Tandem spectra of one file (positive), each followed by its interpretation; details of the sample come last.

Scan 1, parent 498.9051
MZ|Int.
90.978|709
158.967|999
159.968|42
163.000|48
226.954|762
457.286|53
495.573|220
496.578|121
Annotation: Likely salt cluster ion: C7H3O10F6Na6+. Confidence 0.96. tR 11.7 min.

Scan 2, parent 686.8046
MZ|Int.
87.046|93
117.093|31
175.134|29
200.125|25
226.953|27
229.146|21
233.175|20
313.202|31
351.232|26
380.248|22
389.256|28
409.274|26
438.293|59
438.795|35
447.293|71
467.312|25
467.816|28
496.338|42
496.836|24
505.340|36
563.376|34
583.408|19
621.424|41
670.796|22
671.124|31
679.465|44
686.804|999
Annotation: Reads as inorganic or metal-containing ion. This scan alone may not settle the call. Confidence 0.78. tR 11.8 min.

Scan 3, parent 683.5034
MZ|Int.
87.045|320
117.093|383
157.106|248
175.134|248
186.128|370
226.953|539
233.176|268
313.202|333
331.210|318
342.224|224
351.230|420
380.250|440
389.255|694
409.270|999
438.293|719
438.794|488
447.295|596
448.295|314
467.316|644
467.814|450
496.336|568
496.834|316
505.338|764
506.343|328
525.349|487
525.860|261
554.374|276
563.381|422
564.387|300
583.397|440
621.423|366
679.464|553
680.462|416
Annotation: Fragments with one fitting formula: 117.093 C6H13O2+, 87.045 C4H7O2+. tR 11.9 min.

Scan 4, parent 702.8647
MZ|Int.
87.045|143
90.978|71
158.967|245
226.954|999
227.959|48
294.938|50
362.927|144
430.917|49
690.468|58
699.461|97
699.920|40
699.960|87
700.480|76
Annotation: Likely salt cluster ion: C7H14O21P2Na9+. Confidence 0.82. tR 11.9 min.

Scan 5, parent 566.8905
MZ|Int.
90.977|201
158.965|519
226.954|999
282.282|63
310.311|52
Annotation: Reads as inorganic or metal-containing ion. Confidence 0.80. tR 12.1 min.

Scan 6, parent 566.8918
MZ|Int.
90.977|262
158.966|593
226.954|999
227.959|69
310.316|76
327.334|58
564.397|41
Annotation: Reads as inorganic or metal-containing ion. Confidence 0.80. tR 12.1 min.

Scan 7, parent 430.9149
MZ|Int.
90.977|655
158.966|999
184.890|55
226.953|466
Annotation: Reads as inorganic or metal-containing ion. Confidence 0.80. tR 12.2 min.

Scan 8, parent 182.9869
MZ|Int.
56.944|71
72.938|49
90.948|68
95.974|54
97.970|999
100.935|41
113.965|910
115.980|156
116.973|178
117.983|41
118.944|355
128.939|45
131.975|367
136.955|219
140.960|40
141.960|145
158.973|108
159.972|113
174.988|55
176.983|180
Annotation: Reads as inorganic or metal-containing ion. Confidence 0.80. tR 12.5 min.

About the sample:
Organism or sample type: Mus musculus
Mass spectrometer: maXis
Preparation in this study: C18 reversed-phase UHPLC, Bruker maXis Impact QTOF, positive polarity LC-MS/MS.
Method: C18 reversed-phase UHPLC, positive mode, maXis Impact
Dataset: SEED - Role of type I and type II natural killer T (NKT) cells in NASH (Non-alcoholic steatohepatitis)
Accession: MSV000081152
